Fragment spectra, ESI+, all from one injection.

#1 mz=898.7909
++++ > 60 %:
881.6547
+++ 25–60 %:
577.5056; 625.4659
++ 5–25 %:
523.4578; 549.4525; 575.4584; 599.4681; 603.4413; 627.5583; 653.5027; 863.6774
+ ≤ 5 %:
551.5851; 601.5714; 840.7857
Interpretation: Ion formula probably C57H104NO6+. Some main peaks are unassigned, so the spectrum may be mixed. Retention 1659 s.

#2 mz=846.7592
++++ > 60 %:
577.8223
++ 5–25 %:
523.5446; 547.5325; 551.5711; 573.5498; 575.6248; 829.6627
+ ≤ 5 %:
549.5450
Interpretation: The ion is C53H100NO6+. A better scan would help confirm this. Some main peaks are unassigned, so the spectrum may be mixed. Retention 1660 s.

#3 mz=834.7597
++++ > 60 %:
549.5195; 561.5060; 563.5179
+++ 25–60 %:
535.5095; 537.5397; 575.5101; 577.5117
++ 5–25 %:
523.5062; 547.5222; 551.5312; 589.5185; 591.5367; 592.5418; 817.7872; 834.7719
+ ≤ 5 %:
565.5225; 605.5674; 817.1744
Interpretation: Ion formula probably C52H100NO6+. Retention 1663 s.

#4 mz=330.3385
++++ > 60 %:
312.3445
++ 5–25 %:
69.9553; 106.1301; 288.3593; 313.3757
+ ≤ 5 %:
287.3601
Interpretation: Ion formula probably C20H44NO2+. A better scan would help confirm this. Some main peaks are unassigned, so the spectrum may be mixed. Retention 1664 s.

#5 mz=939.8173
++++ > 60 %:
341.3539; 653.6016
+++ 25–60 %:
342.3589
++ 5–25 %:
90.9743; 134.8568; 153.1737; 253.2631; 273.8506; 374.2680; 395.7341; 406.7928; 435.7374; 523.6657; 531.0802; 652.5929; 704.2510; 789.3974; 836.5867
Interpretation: Ion formula probably C59H107N2O6+. This ion alone may not settle the call. Retention 1665 s.

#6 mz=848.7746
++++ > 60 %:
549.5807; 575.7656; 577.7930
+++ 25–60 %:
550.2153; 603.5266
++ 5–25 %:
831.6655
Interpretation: Ion formula probably C53H102NO6+. Retention 1666 s.

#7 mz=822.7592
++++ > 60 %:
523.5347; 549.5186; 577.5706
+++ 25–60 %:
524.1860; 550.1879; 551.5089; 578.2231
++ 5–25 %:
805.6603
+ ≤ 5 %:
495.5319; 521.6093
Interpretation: Ion formula probably C51H100NO6+. Some main peaks are unassigned, so the spectrum may be mixed. Retention 1667 s.

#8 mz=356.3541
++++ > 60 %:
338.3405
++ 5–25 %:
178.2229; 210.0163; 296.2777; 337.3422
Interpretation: The ion is C22H46NO2+. Retention 1668 s.

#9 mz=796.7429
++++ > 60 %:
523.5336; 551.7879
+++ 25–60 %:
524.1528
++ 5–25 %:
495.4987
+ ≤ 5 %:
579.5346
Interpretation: Ion formula probably C49H98NO6+. Some main peaks are unassigned, so the spectrum may be mixed. Retention 1669 s.

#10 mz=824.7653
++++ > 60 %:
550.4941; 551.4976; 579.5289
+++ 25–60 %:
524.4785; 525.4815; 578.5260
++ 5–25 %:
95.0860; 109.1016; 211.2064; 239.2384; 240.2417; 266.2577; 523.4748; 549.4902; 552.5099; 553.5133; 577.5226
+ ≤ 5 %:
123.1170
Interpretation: Ion formula probably C51H100NO6+. What was isolated is the M+2 isotope of that ion. Retention 1669 s.

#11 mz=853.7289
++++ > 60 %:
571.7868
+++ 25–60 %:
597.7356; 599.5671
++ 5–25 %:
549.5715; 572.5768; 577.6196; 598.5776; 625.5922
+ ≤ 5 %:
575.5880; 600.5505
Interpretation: The ion is C53H98NaO6+. A better scan would help confirm this. Some main peaks are unassigned, so the spectrum may be mixed. Retention 1671 s.

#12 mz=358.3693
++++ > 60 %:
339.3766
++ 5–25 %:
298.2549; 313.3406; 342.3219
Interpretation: Ion formula probably C22H48NO2+. Some main peaks are unassigned, so the spectrum may be mixed. Retention 1673 s.

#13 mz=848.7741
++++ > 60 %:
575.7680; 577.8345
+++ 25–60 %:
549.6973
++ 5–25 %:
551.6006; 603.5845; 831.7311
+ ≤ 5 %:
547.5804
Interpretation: Ion formula probably C53H102NO6+. Retention 1674 s.

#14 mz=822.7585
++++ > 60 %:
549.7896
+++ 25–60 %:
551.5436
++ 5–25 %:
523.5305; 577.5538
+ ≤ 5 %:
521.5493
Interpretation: The ion is C51H100NO6+. A better scan would help confirm this. Some main peaks are unassigned, so the spectrum may be mixed. Retention 1675 s.

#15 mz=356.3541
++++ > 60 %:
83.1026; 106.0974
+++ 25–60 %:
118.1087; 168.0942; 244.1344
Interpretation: The ion is C22H46NO2+. Some main peaks are unassigned, so the spectrum may be mixed. Retention 1678 s.

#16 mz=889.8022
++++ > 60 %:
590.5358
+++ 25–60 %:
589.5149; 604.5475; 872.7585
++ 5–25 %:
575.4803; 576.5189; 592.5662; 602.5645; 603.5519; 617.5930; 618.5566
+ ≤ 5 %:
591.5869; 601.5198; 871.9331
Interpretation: Ion formula probably C55H105N2O6+. This ion alone may not settle the call. Retention 1679 s.

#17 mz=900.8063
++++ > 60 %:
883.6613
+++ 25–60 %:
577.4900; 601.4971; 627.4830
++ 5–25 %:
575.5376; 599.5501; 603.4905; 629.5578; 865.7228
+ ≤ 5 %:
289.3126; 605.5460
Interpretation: Ion formula probably C57H106NO6+. Some main peaks are unassigned, so the spectrum may be mixed. Retention 1680 s.

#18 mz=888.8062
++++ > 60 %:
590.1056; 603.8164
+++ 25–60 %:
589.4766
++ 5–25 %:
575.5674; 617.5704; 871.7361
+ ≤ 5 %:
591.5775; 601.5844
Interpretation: Ion formula probably C56H106NO6+. Some main peaks are unassigned, so the spectrum may be mixed. Retention 1681 s.

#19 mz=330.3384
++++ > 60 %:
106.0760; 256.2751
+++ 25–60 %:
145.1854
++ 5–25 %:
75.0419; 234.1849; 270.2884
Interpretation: C20H44NO2+; most likely C20H40O2 as [M+NH4]+. No structure assigned. Some main peaks are unassigned, so the spectrum may be mixed. Retention 1682 s.

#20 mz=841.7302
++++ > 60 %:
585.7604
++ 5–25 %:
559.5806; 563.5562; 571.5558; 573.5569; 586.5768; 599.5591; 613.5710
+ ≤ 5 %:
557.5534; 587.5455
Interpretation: The ion is C52H98NaO6+. A better scan would help confirm this. Some main peaks are unassigned, so the spectrum may be mixed. Retention 1685 s.

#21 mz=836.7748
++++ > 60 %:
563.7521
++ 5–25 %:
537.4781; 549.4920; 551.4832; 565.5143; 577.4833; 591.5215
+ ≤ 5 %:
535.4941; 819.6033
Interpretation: Ion formula probably C52H102NO6+. Retention 1686 s.

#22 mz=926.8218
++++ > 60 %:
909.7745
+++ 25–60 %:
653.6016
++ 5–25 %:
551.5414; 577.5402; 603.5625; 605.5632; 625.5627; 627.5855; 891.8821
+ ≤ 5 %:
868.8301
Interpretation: Ion formula probably C59H108NO6+. Retention 1686 s.

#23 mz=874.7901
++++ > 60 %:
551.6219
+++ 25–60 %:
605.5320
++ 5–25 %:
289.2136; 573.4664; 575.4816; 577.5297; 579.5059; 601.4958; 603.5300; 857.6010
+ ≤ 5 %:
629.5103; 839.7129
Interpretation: Ion formula probably C55H104NO6+. Retention 1689 s.

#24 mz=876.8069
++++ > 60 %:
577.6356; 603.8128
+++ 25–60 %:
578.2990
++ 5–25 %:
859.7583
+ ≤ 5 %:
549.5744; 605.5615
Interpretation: Ion formula probably C55H106NO6+. A better scan would help confirm this. Some main peaks are unassigned, so the spectrum may be mixed. Retention 1692 s.

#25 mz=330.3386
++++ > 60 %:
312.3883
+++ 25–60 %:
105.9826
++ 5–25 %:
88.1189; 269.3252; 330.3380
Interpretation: Ion formula probably C20H44NO2+. Some main peaks are unassigned, so the spectrum may be mixed. Retention 1693 s.

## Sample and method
Organism or sample type: Homo sapiens
Mass spectrometer: LTQ Orbitrap Velos
Preparation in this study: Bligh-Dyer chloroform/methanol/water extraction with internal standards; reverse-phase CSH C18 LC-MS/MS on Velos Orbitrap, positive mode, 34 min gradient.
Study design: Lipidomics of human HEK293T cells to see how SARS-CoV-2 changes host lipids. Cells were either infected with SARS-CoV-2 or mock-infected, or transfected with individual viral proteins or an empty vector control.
Run details: strain: HEK293T; material: cells; time: 48 h; treatment: viral protein NSP1 plasmid
Study: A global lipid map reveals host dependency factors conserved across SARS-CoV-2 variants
